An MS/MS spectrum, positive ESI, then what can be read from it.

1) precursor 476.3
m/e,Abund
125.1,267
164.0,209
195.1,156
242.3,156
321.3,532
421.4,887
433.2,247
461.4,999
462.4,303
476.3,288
Tentative composition C21H44NNaO7P+. This ion alone may not settle the call. It comes off at 882 s.

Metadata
Source: Peltigera hymenina (lichen)
Mass spectrometer: maXis
Sample: extract: 50:50 acetonitrile/water; method: UHPLC C18, Maxis Q-TOF, positive ESI; material: lichen surface scrape
Project: Peltigera sp Lichen Average Surface Scrape
Accession: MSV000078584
